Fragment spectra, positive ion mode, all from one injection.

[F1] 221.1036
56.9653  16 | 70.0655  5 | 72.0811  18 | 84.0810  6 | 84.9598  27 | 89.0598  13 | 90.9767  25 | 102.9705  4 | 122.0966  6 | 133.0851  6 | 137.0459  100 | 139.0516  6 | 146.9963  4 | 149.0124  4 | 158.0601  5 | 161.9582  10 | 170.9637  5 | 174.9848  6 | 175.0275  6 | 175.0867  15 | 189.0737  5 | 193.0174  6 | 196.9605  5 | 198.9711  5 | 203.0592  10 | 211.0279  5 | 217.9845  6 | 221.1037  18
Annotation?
C10H13N4O2+; most likely C10H12N4O2 as [M+H]+. No structure assigned. Class: Imidazopyrimidines. This scan alone may not settle the call. (p = 0.86). It comes off at 0.9 min.
Peak formulas, by exact mass: 70.0655: C4H8N+ (C6H5N3O2 lost); 72.0811: C4H10N+ (C6H3N3O2 lost); 84.0810: C5H10N+ (C5H3N3O2 lost); 122.0966: C8H12N+ (C2HN3O2 lost); 137.0459: C5H5N4O+ (C5H8O lost); 221.1037: C10H13N4O2+ precursor

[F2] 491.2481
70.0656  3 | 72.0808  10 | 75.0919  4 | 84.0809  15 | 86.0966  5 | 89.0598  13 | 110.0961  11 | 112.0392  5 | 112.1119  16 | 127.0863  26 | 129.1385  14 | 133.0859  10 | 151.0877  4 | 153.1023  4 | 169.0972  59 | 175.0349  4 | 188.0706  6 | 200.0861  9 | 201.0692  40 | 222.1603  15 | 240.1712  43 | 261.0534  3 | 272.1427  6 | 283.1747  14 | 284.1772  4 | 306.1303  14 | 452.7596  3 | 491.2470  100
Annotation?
Low-mass fragments fit 169.0972 C8H13N2O2+, 153.1023 C8H13N2O+, 129.1385 C7H17N2+, 112.1119 C7H14N+, 112.0392 C5H6NO2+, 110.0961 C7H12N+, 89.0598 C4H9O2+, 86.0966 C5H12N+, 84.0809 C5H10N+, 75.0919 C3H11N2+, 72.0808 C4H10N+, 70.0656 C4H8N+. Commonly read as 89.0598 (polyethylene glycol unit), 84.0809 (lysine or pipecolate immonium), though other structures fit. Formula: undetermined. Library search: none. It comes off at 1.0 min.

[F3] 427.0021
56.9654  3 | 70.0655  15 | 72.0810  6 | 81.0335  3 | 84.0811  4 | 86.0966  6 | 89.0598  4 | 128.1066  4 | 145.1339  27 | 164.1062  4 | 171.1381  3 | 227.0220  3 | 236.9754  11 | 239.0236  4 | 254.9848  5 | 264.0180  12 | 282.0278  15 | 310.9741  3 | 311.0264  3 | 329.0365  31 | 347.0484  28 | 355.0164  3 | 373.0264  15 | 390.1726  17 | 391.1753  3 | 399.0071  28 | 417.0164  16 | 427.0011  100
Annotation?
Precursor loses CO to 399.0071. Low-mass fragments fit 171.1381 C10H19O2+, 145.1339 C7H17N2O+, 89.0598 C4H9O2+, 86.0966 C5H12N+, 84.0811 C5H10N+, 72.0810 C4H10N+, 70.0655 C4H8N+. Commonly read as 86.0966 (leucine or isoleucine immonium), 70.0655 (proline immonium), though other structures fit. Formula: undetermined. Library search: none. It comes off at 1.1 min.

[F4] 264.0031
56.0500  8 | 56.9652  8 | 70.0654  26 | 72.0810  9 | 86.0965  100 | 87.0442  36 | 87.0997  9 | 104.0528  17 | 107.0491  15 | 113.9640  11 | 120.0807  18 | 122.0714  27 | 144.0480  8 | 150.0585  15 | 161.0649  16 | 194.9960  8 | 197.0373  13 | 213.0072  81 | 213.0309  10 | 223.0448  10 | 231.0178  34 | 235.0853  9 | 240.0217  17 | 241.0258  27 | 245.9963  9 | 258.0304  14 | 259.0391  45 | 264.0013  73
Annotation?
Low-mass fragments fit 87.0442 C4H7O2+, 56.0500 C3H6N+. Formula: undetermined. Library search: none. It comes off at 1.1 min.

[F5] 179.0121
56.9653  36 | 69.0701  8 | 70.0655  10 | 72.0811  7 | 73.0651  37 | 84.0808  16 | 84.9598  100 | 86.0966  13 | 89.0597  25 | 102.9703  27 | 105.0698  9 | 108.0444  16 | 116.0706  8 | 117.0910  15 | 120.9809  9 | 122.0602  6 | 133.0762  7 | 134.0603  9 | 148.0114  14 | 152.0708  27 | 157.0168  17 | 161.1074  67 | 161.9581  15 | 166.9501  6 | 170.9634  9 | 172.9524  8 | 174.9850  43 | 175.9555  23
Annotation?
Formula: undetermined. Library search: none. It comes off at 1.2 min.

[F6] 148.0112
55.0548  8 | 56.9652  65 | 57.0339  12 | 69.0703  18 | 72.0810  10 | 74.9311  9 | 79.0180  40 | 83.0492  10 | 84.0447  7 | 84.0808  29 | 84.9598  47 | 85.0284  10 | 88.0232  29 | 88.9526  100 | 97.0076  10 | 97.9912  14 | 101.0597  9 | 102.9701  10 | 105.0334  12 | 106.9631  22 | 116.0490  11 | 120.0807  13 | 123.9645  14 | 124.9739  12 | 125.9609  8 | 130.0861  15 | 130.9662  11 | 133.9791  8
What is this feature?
Low-mass fragments fit 85.0284 C4H5O2+. Formula: undetermined. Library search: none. It comes off at 1.5 min.

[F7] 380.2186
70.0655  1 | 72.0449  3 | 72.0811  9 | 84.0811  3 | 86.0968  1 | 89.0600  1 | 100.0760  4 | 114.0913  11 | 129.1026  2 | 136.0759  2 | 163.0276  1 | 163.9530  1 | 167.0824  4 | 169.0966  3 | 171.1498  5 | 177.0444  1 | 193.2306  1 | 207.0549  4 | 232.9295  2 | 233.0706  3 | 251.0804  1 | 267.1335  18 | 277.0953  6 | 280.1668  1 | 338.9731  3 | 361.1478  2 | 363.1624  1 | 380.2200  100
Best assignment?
Low-mass fragments fit 171.1498 C9H19N2O+, 136.0759 C8H10NO+, 129.1026 C6H13N2O+, 100.0760 C5H10NO+, 89.0600 C4H9O2+, 86.0968 C5H12N+, 84.0811 C5H10N+, 72.0811 C4H10N+, 72.0449 C3H6NO+, 70.0655 C4H8N+. Commonly read as 84.0811 (lysine or pipecolate immonium), though other structures fit. Formula: undetermined. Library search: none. It comes off at 1.7 min.

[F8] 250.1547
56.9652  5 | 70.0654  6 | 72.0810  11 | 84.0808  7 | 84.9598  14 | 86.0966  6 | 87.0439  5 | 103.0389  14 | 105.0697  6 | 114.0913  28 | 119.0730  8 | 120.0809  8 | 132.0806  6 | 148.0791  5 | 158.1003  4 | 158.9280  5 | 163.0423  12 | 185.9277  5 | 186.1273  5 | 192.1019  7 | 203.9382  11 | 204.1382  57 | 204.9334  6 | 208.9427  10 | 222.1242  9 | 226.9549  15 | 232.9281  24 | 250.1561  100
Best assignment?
Precursor loses C2H4 to 222.1242. Low-mass fragments fit 132.0806 C9H10N+, 120.0809 C8H10N+, 105.0697 C8H9+, 87.0439 C4H7O2+, 86.0966 C5H12N+, 84.0808 C5H10N+, 72.0810 C4H10N+, 70.0654 C4H8N+. Formula: undetermined. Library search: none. It comes off at 1.9 min.

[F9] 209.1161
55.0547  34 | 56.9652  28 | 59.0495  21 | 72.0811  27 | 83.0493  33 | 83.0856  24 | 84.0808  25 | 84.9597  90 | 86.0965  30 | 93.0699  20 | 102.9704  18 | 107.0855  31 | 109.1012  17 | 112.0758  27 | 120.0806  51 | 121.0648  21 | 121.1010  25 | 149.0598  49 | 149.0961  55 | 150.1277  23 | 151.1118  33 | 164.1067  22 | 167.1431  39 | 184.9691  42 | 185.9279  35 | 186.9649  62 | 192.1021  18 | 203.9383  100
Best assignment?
Precursor loses C2H4O2 to 149.0961. Low-mass fragments fit 151.1118 C10H15O+, 149.0961 C10H13O+, 121.1010 C9H13+, 121.0648 C8H9O+, 109.1012 C8H13+, 107.0855 C8H11+, 93.0699 C7H9+, 86.0965 C5H12N+, 84.0808 C5H10N+, 83.0856 C6H11+, 83.0493 C5H7O+, 72.0811 C4H10N+, 59.0495 C3H7O+, 55.0547 C4H7+. Commonly read as 86.0965 (leucine or isoleucine immonium), 84.0808 (lysine or pipecolate immonium), though other structures fit. Formula: undetermined. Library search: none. It comes off at 2.0 min.

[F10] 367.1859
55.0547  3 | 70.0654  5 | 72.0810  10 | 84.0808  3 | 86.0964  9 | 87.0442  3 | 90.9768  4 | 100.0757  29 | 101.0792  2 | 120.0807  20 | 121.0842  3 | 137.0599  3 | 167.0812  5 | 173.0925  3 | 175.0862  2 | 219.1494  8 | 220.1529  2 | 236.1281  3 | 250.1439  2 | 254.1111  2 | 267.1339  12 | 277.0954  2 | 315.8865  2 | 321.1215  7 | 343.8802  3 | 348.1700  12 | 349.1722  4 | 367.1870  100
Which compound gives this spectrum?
Ion formula probably C18H27N2O6+. (p = 0.57). It comes off at 2.0 min.
Peak formulas, by exact mass: 55.0547: C4H7+; 70.0654: C4H8N+; 72.0810: C4H10N+; 84.0808: C5H10N+; 86.0964: C5H12N+; 87.0442: C4H7O2+; 100.0757: C5H10NO+; 120.0807: C8H10N+; 137.0599: C8H9O2+; 167.0812: C8H11N2O2+; 173.0925: C7H13N2O3+ (C11H14O3 lost); 175.0862: C10H11N2O+ (C8H16O5 lost); 219.1494: C13H19N2O+ (C5H8O5 lost); 236.1281: C13H18NO3+ (C5H9NO3 lost); 250.1439: C14H20NO3+ (C4H7NO3 lost); 267.1339: C13H19N2O4+ (C5H8O2 lost); 321.1215: C16H19NO6+•; 367.1870: C18H27N2O6+ precursor

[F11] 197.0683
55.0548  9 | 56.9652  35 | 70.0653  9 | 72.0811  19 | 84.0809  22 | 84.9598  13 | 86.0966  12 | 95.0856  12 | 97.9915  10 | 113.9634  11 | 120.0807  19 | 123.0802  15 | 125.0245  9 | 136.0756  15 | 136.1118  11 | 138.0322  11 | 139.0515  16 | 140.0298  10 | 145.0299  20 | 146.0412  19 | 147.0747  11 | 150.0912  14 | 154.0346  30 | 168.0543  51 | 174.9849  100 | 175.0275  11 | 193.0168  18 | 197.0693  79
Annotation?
Ion formula C10H10N2NaO+; adduct and structure open. Another ion of the same compound would help confirm this. Much of the strong signal is not assigned to this ion. It comes off at 2.2 min.

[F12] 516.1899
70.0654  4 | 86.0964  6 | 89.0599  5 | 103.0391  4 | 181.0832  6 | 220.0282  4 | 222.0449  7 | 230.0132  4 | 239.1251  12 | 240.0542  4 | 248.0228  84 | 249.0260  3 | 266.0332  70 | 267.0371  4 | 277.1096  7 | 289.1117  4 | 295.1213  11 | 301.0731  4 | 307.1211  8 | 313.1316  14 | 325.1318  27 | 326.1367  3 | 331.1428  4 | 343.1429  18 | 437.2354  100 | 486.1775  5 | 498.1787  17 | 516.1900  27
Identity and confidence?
Precursor loses H2O to 498.1787. Low-mass fragments fit 89.0599 C4H9O2+, 86.0964 C5H12N+. Formula: undetermined. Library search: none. It comes off at 2.2 min.

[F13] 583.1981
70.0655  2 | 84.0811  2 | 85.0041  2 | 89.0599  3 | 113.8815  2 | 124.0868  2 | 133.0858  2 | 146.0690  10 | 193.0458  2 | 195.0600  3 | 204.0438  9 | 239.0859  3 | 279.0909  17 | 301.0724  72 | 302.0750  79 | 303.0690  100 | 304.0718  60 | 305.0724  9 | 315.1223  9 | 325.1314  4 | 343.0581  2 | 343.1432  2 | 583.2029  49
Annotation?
Formula candidates: C22H35N2O16+ 0.14. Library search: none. It comes off at 2.2 min.

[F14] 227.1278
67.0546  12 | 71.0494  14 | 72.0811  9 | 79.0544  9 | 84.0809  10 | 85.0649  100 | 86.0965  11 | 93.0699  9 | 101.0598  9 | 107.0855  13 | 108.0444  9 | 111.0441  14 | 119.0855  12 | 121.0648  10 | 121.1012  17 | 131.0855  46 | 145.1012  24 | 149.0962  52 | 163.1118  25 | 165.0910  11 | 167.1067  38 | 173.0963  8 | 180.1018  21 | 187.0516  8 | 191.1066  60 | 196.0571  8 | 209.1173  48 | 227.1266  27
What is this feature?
Precursor loses H2O to 209.1173, 2 H2O to 191.1066, C2H4O2 to 167.1067, CH2O2 + H2O to 163.1118. Low-mass fragments fit 163.1118 C11H15O+, 149.0962 C10H13O+, 121.1012 C9H13+, 121.0648 C8H9O+, 119.0855 C9H11+, 111.0441 C6H7O2+, 107.0855 C8H11+, 101.0598 C5H9O2+, 93.0699 C7H9+, 86.0965 C5H12N+, 85.0649 C5H9O+, 84.0809 C5H10N+, 79.0544 C6H7+, 72.0811 C4H10N+, 71.0494 C4H7O+, 67.0546 C5H7+. Formula: undetermined. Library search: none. It comes off at 2.5 min.

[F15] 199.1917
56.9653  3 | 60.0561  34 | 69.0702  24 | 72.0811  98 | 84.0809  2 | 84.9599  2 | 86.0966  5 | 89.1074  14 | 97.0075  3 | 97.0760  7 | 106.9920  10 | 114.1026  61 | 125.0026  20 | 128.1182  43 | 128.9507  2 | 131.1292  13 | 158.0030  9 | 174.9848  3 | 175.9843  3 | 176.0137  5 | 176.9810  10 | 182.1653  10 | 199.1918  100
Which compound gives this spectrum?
Tentatively 1-(4-aminobutyl)-2-(3-methylbut-2-enyl)guanidine, CC(C)=CCNC(=N)NCCCCN (C10H22N4, [M+H]+). Class: Organonitrogen compounds. (p = 0.52). It comes off at 2.7 min.
Structure candidates for C10H22N4 [M+H]+, most likely first: 1-(4-aminobutyl)-2-(3-methylbut-2-enyl)guanidine, CC(C)=CCNC(=N)NCCCCN, p=0.52; C=CC(C)(C)NC(=N)NCCCCN (in silico), p=0.04; other, p=0.44
Peak formulas, by exact mass: 69.0702: C5H9+ (C5H14N4 lost); 72.0811: C4H10N+ (C6H13N3 lost); 86.0966: C5H12N+ (C5H11N3 lost); 89.1074: C4H13N2+ (C6H10N2 lost); 97.0760: C5H9N2+ (C5H14N2 lost); 114.1026: C5H12N3+ (C5H11N lost); 128.1182: C6H14N3+ (C4H9N lost); 131.1292: C5H15N4+ (C5H8 lost); 182.1653: C10H20N3+ (NH3 lost); 199.1918: C10H23N4+ precursor

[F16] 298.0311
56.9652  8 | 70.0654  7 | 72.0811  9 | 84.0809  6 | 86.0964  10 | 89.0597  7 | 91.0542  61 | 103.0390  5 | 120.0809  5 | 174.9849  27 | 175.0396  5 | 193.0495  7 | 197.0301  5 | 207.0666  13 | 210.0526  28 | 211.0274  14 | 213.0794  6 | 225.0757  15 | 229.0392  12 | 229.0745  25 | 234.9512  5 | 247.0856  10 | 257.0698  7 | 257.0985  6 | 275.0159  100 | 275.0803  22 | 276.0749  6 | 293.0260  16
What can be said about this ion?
Low-mass fragments fit 91.0542 C7H7+, 89.0597 C4H9O2+, 86.0964 C5H12N+, 84.0809 C5H10N+, 72.0811 C4H10N+, 70.0654 C4H8N+. Commonly read as 91.0542 (benzyl or tropylium), though other structures fit. Formula: undetermined. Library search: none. It comes off at 2.8 min.

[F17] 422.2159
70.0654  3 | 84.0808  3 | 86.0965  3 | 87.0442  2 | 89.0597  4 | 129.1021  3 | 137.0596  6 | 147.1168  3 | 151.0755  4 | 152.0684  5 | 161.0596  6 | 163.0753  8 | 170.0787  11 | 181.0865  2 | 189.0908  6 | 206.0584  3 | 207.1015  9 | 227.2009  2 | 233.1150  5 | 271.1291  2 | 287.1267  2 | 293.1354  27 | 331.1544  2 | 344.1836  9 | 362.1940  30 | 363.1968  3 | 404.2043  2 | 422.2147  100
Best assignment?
Ion formula probably C22H32NO7+. This scan alone may not settle the call. (p = 0.83). It comes off at 2.9 min.
Peak formulas, by exact mass: 87.0442: C4H7O2+; 89.0597: C4H9O2+; 137.0596: C8H9O2+; 147.1168: C11H15+; 151.0755: C9H11O2+; 161.0596: C10H9O2+; 163.0753: C10H11O2+; 181.0865: C10H13O3+; 189.0908: C12H13O2+; 207.1015: C12H15O3+; 227.2009: C14H27O2+ (C8H5NO5 lost); 287.1267: C17H19O4+ (C5H13NO3 lost); 331.1544: C19H23O5+ (C3H9NO2 lost); 362.1940: C20H28NO5+ (C2H4O2 lost); 404.2043: C22H30NO6+ (H2O lost); 422.2147: C22H32NO7+ precursor

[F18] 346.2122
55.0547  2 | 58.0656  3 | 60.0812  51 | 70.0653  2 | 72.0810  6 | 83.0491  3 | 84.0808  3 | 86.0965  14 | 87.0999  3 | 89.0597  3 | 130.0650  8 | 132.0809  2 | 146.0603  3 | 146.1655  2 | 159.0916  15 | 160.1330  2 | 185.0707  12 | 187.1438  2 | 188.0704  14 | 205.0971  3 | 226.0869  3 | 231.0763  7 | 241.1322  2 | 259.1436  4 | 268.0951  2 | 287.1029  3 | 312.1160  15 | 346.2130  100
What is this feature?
C19H28N3O3+; most likely C19H28N3O3 as [M]+. No structure assigned. Class: Carboxylic acids and derivatives. (p = 0.88). It comes off at 2.9 min.
Structure candidates for C19H28N3O3 [M]+, most likely first: CC(C)C(C(=O)NC(Cc1c[nH]c2ccccc12)C(=O)O)[N+](C)(C)C (in silico), p=0.15; other, p=0.85
Peak formulas, by exact mass: 55.0547: C4H7+; 58.0656: C3H8N+; 60.0812: C3H10N+; 70.0653: C4H8N+; 72.0810: C4H10N+; 83.0491: C5H7O+; 84.0808: C5H10N+; 86.0965: C5H12N+; 130.0650: C9H8N+; 132.0809: C9H10N+; 146.0603: C9H8NO+; 146.1655: C7H20N3+; 159.0916: C10H11N2+ (C9H17NO3 lost); 160.1330: C8H18NO2+ (C11H10N2O lost); 185.0707: C11H9N2O+ (C8H19NO2 lost); 188.0704: C11H10NO2+ (C8H18N2O lost); 205.0971: C11H13N2O2+ (C8H15NO lost); 231.0763: C12H11N2O3+ (C7H17N lost); 241.1322: C15H17N2O+ (C4H11NO2 lost); 259.1436: C15H19N2O2+ (C4H9NO lost); 346.2130: C19H28N3O3+ precursor

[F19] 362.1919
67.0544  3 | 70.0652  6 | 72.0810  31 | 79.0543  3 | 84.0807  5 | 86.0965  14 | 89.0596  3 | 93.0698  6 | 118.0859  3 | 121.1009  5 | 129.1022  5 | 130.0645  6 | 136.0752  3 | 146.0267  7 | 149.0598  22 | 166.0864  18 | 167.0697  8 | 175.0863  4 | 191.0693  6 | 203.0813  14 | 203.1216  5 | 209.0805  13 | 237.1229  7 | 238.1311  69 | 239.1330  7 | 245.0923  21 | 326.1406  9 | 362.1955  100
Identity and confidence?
C18H29NNaO5+; most likely C18H29NO5 as [M+Na]+. No structure assigned. Another ion of the same compound would help confirm this. (p = 0.77). It comes off at 2.9 min.
Peak formulas, by exact mass: 67.0544: C5H7+; 70.0652: C4H8N+; 72.0810: C4H10N+; 79.0543: C6H7+; 84.0807: C5H10N+; 86.0965: C5H12N+; 93.0698: C7H9+; 118.0859: C5H12NO2+; 121.1009: C9H13+; 130.0645: C9H8N+; 136.0752: C8H10NO+; 149.0598: C9H9O2+; 166.0864: C9H12NO2+ (C9H17NaO3 lost); 167.0697: C9H11O3+ (C9H18NNaO2 lost); 191.0693: C11H11O3+ (C7H18NNaO2 lost); 209.0805: C11H13O4+ (C7H16NNaO lost); 362.1955: C18H29NNaO5+ precursor

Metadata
Organism or sample type: Homo sapiens
Instrument: Q Exactive
Study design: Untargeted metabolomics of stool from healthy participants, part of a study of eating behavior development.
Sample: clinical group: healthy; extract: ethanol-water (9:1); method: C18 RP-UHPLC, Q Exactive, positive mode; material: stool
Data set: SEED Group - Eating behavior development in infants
